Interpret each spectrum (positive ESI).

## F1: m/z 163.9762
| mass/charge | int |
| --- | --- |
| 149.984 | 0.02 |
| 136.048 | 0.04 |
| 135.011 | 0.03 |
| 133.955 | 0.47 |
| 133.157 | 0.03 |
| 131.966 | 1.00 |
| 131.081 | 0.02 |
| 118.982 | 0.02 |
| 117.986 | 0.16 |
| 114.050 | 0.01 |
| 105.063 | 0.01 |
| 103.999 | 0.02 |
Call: Likely inorganic or metal-containing ion. A better scan would help confirm this. Elutes at 1019 s.

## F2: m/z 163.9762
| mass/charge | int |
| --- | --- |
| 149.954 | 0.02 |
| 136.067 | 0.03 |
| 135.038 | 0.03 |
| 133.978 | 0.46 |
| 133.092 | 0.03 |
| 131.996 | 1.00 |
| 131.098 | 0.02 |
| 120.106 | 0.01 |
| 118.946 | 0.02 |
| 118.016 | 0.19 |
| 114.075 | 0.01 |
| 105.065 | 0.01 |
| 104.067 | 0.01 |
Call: Likely inorganic or metal-containing ion. A better scan would help confirm this. Elutes at 1020 s.

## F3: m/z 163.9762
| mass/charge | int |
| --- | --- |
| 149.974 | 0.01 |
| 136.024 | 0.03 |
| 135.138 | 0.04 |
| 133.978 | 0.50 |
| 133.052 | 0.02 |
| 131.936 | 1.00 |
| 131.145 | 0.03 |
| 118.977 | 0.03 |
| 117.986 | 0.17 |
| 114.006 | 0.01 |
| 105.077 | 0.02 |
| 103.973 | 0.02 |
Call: Likely inorganic or metal-containing ion. A better scan would help confirm this. Elutes at 1021 s.

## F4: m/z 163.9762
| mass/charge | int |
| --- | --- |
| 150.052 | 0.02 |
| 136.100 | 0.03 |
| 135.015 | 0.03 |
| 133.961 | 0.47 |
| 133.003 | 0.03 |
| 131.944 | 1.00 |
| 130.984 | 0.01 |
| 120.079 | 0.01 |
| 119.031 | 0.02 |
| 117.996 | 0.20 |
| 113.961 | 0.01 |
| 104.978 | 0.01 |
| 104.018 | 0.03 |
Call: Likely inorganic or metal-containing ion. A better scan would help confirm this. Elutes at 1022 s.

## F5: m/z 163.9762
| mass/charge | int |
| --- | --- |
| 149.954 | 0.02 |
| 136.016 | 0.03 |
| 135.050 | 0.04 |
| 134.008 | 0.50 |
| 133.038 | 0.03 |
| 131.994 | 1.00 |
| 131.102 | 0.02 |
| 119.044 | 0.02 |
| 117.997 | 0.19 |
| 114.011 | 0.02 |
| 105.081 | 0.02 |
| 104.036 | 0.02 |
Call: Likely inorganic or metal-containing ion. A better scan would help confirm this. Elutes at 1023 s.

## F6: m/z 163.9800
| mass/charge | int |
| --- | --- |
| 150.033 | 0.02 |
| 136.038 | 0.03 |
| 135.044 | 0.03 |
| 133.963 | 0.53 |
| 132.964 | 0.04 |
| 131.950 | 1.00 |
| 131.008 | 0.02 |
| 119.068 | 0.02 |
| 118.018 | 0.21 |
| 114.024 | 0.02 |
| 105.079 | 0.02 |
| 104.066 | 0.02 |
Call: Likely inorganic or metal-containing ion. A better scan would help confirm this. Elutes at 1024 s.

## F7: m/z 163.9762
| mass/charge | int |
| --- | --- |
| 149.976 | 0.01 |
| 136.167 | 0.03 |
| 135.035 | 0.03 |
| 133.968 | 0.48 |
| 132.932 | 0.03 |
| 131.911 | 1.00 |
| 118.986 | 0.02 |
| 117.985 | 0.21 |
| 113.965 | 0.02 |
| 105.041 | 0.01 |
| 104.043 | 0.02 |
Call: Likely inorganic or metal-containing ion. A better scan would help confirm this. Elutes at 1025 s.

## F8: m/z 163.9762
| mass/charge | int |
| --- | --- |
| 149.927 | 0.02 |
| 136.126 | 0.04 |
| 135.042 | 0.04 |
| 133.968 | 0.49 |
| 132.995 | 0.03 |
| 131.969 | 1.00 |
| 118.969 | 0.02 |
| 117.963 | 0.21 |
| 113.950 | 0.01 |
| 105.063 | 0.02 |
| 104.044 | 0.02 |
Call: Likely inorganic or metal-containing ion. A better scan would help confirm this. Elutes at 1027 s.

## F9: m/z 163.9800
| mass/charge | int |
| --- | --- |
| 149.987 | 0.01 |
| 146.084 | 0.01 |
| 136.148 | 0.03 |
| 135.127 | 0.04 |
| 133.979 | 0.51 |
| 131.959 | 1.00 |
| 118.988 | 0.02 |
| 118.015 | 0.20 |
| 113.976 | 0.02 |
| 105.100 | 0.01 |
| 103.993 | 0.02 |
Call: Likely inorganic or metal-containing ion. A better scan would help confirm this. Elutes at 1028 s.

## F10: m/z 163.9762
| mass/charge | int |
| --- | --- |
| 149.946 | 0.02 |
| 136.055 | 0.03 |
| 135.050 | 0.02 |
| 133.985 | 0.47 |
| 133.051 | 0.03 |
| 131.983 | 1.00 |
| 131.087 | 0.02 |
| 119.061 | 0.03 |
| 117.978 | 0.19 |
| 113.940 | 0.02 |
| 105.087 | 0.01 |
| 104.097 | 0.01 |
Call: Likely inorganic or metal-containing ion. A better scan would help confirm this. Elutes at 1029 s.

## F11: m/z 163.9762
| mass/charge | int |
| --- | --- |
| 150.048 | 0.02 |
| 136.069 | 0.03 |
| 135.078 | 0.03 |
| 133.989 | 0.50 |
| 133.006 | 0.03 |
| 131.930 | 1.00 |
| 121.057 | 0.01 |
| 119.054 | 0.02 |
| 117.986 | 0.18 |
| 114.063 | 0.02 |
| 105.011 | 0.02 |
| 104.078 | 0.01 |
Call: Likely inorganic or metal-containing ion. A better scan would help confirm this. Elutes at 1030 s.

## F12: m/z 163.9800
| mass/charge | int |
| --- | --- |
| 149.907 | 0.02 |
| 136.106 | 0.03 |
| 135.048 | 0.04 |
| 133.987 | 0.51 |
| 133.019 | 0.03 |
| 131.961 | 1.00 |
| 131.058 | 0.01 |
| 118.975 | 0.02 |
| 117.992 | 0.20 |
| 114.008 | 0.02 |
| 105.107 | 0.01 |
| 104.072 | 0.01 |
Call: Likely inorganic or metal-containing ion. A better scan would help confirm this. Elutes at 1031 s.

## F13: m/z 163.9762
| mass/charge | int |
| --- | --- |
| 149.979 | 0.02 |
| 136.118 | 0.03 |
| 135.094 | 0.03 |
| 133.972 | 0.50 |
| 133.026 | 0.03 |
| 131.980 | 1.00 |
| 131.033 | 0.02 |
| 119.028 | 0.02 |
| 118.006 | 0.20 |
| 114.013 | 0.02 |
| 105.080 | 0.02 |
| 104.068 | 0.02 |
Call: Likely inorganic or metal-containing ion. A better scan would help confirm this. Elutes at 1032 s.

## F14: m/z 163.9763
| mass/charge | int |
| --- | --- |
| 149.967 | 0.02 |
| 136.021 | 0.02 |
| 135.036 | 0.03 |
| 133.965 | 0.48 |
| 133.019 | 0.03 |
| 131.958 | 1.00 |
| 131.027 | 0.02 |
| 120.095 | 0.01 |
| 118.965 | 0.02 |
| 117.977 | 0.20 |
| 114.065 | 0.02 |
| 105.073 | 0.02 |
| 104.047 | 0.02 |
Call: Likely inorganic or metal-containing ion. A better scan would help confirm this. Elutes at 1033 s.

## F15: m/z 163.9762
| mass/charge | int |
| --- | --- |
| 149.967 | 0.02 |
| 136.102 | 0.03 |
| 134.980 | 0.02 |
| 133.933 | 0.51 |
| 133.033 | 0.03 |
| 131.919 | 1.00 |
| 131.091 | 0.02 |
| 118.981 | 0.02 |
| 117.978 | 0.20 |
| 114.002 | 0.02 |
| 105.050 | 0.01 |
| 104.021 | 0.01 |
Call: Likely inorganic or metal-containing ion. A better scan would help confirm this. Elutes at 1034 s.

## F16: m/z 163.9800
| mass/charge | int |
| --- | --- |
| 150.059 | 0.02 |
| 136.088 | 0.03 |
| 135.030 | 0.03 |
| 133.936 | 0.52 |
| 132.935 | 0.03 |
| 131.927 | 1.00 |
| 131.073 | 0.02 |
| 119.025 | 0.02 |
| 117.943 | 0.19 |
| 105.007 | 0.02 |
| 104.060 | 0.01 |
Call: Likely inorganic or metal-containing ion. A better scan would help confirm this. Elutes at 1036 s.

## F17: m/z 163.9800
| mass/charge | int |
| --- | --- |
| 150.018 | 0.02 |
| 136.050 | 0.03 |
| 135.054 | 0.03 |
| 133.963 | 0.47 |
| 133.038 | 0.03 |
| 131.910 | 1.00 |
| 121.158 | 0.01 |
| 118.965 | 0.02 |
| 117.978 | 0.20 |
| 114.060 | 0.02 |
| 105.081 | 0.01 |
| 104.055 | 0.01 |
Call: Likely inorganic or metal-containing ion. A better scan would help confirm this. Elutes at 1037 s.

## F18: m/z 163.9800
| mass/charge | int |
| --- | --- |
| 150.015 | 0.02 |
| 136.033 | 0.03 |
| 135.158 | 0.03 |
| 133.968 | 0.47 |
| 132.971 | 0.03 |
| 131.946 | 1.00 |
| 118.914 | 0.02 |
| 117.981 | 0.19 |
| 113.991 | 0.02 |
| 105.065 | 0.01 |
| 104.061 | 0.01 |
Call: Reads as iron adduct ion (FeC6H6NO+). A better scan would help confirm this. Elutes at 1038 s.

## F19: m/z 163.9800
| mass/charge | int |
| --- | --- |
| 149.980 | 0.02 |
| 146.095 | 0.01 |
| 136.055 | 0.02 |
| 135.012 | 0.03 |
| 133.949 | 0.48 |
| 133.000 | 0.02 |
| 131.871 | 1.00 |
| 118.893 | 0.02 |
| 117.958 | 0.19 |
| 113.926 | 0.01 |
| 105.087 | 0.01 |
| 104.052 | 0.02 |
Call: Likely inorganic or metal-containing ion. Elutes at 1039 s.

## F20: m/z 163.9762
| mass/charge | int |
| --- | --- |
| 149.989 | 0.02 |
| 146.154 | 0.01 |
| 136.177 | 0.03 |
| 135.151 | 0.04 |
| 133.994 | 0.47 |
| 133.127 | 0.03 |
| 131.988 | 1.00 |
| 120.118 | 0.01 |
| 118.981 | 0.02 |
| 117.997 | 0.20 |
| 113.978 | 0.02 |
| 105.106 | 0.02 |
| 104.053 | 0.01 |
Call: Likely inorganic or metal-containing ion. A better scan would help confirm this. Elutes at 1040 s.

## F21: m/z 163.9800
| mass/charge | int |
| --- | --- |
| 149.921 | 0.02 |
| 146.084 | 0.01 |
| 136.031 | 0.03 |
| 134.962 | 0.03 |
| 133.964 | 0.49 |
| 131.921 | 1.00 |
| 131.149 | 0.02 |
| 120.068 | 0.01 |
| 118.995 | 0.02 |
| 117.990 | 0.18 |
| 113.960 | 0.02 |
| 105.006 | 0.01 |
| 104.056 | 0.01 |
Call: Likely inorganic or metal-containing ion. A better scan would help confirm this. Elutes at 1041 s.

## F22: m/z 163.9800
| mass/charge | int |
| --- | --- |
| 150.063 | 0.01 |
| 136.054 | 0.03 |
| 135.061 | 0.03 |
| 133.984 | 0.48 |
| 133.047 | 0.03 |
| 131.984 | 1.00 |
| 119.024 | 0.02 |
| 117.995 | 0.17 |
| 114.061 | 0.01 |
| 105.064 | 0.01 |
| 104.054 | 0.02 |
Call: Likely inorganic or metal-containing ion. A better scan would help confirm this. Elutes at 1042 s.

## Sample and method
Organism or sample type: Homo sapiens
MS platform: LTQ Orbitrap Velos (Thermo Scientific)
Study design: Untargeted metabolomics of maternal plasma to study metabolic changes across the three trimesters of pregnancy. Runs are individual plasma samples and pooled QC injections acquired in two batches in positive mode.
Material: maternal plasma
Dataset: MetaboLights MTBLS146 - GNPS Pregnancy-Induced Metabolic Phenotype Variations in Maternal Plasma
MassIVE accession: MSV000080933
